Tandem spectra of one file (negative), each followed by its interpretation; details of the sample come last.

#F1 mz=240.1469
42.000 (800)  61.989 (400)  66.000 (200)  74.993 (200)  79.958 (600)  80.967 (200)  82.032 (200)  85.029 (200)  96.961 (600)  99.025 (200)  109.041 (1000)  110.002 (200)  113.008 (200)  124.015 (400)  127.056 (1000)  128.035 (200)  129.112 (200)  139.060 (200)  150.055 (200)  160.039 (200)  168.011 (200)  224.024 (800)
Fragments with one fitting formula: 82.032 C4H4NO-. tR 81 s.

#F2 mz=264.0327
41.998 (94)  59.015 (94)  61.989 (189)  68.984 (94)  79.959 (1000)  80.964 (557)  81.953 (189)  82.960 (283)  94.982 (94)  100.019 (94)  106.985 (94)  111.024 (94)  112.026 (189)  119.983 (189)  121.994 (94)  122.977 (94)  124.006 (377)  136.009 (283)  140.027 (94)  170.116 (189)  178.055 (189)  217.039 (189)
Best ion formula, uncertain: C12H10NO4S-. tR 87 s.

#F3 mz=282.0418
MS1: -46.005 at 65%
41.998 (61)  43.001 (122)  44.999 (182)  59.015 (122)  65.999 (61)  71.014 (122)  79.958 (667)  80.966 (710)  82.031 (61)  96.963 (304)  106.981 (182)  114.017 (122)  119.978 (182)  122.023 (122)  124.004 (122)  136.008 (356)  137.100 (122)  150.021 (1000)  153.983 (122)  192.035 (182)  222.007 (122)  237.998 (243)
Fragments with one fitting formula: 82.031 C4H4NO-, 71.014 C3H3O2-, 59.015 C2H3O2-. Tentative formulas, best first: C12H12NO5S- (79% of fragment height). tR 81 s.

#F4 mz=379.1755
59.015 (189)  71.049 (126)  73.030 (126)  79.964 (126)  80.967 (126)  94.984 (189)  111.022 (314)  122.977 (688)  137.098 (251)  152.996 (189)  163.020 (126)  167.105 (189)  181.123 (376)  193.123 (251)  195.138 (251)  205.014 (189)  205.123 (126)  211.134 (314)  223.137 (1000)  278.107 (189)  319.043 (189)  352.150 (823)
Fragments with one fitting formula: 73.030 C3H5O2-, 59.015 C2H3O2-. tR 88 s.

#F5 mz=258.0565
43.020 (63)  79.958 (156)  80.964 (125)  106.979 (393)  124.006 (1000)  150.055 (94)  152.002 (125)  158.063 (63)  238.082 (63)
Fragments with one fitting formula: 43.020 C2H3O-. Tentative formulas, best first: C8H11F3NO5- (58% of fragment height). The spectrum may be mixed. tR 89 s.

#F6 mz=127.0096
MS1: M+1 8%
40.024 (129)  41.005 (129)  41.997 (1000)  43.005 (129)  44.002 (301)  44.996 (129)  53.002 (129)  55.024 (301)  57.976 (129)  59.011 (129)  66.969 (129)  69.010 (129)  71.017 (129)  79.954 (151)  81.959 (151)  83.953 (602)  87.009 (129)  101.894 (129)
No annotation. tR 79 s.

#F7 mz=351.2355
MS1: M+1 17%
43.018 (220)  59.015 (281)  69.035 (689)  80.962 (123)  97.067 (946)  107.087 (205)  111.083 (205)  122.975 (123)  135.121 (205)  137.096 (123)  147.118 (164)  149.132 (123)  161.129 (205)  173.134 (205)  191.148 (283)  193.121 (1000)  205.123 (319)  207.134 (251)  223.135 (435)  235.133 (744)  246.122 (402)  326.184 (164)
Fragments with one fitting formula: 135.121 C10H15-, 59.015 C2H3O2-, 43.018 C2H3O-. tR 87 s.

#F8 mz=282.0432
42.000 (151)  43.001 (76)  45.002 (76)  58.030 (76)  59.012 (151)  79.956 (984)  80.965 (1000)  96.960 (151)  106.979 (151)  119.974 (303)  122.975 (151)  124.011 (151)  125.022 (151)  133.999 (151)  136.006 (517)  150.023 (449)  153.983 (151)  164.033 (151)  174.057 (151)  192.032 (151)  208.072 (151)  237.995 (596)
Fragments with one fitting formula: 58.030 C2H4NO-. tR 78 s.

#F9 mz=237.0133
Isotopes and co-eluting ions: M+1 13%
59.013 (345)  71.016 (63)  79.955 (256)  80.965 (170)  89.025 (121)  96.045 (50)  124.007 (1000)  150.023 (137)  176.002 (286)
Fragments with one fitting formula: 89.025 C3H5O3-, 71.016 C3H3O2-, 59.013 C2H3O2-. tR 78 s.

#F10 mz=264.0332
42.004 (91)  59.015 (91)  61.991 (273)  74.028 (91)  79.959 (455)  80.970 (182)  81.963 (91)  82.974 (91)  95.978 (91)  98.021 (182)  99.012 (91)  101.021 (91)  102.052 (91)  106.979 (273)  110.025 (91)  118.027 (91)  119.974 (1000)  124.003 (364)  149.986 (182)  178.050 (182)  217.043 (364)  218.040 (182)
Fragments with one fitting formula: 59.015 C2H3O2-. tR 81 s.

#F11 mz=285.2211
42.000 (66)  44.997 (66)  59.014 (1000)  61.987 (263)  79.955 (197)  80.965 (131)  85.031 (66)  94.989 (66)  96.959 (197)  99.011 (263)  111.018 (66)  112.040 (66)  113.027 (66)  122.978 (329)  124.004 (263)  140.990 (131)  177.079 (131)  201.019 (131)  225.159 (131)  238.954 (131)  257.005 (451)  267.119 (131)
Fragments with one fitting formula: 99.011 C4H3O3-, 85.031 C4H5O2-, 59.014 C2H3O2-. tR 84 s.

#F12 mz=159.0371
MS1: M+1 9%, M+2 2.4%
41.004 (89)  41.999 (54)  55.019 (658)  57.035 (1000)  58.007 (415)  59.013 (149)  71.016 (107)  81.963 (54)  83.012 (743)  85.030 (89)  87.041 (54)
Unknown. tR 81 s.

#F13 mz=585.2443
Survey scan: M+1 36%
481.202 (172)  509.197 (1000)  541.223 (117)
Tentative formulas, best first: C35H37O8- (100% of fragment height). tR 80 s.

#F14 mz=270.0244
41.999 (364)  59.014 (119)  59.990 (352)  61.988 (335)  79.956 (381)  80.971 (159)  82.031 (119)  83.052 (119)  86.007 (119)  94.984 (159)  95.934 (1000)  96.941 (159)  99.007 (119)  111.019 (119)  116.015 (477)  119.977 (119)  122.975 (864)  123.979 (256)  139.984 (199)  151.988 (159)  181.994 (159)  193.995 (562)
Fragments with one fitting formula: 111.019 C4H3N2O2-, 59.014 C2H3O2-. tR 86 s.

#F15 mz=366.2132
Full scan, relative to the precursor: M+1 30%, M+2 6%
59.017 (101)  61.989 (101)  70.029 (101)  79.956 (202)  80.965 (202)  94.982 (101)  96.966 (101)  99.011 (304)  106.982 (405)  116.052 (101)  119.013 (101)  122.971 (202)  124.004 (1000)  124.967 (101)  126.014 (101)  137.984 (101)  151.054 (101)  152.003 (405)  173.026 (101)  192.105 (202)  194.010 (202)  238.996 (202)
Fragments with one fitting formula: 116.052 C8H6N-, 99.011 C4H3O3-, 70.029 C3H4NO-. tR 76 s.

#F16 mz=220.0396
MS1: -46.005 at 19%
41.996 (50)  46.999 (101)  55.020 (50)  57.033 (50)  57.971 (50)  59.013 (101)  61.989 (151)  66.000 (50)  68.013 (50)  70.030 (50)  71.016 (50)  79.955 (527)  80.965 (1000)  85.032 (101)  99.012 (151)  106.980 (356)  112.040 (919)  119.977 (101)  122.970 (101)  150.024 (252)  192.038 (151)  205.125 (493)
Fragments with one fitting formula: 71.016 C3H3O2-, 70.030 C3H4NO-, 59.013 C2H3O2-, 55.020 C3H3O-. tR 84 s.

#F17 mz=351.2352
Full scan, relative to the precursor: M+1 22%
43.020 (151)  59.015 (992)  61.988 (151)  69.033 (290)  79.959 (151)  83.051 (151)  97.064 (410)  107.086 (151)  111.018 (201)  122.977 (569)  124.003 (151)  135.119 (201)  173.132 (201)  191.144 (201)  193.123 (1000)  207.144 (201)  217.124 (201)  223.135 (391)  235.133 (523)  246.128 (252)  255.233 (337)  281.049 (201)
Fragments with one fitting formula: 59.015 C2H3O2-, 43.020 C2H3O-. tR 85 s.

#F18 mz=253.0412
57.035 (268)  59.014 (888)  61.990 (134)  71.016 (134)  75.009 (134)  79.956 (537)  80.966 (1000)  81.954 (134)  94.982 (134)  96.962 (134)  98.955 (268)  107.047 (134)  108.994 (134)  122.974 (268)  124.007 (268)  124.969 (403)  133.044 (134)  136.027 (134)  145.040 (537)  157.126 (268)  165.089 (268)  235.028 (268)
Fragments with one fitting formula: 75.009 C2H3O3-, 71.016 C3H3O2-, 59.014 C2H3O2-, 57.035 C3H5O-. tR 79 s.

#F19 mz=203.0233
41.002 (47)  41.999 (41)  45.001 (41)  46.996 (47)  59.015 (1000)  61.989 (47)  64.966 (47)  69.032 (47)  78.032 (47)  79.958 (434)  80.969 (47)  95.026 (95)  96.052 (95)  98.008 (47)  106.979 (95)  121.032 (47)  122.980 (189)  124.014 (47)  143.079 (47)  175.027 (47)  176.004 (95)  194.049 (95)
Fragments with one fitting formula: 59.015 C2H3O2-. Tentative formulas, best first: C5H7N4O3S- (64% of fragment height); C4H13O5P2- (50% of fragment height). The first would be C5H8N4O3S as [M-H]-. tR 85 s.

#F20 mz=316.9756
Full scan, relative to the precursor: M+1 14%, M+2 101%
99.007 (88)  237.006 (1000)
Tentative formulas, best first: C10H10BrN2O5- (65% of fragment height). tR 76 s.

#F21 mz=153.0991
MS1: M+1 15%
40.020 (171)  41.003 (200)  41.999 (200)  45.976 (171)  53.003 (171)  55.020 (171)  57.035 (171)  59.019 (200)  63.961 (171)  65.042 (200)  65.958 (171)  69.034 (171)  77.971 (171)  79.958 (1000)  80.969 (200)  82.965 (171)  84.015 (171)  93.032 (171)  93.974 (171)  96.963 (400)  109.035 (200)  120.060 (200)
No confident match or formula. tR 80 s.

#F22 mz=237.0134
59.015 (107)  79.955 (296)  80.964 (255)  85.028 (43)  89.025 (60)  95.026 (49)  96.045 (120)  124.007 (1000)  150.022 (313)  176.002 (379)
Fragments with one fitting formula: 89.025 C3H5O3-, 59.015 C2H3O2-. tR 83 s.

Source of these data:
Sample origin: Haliotis discus hannai
Acquired on: ABI Sciex 5600 TripleTOF
Preparation in this study: Hepatopancreas of three pooled abalones ground in liquid nitrogen, extracted with methanol:acetonitrile:water 2:2:1, dried and reconstituted; HILIC UHPLC (BEH Amide) on TripleTOF 6600, positive and negative mode.
This injection: method: negative ion mode, HILIC; material: hepatopancreas; treatment: 31 °C acute heat for 3 hours; acclimation: 30 °C for 62 days; heat exposure: group H exposure to 31°C for 3hours
Study: Metabolomics Adaptation of Juvenile Pacific Abalone Haliotis discus hannai to Heat Stress
Accession: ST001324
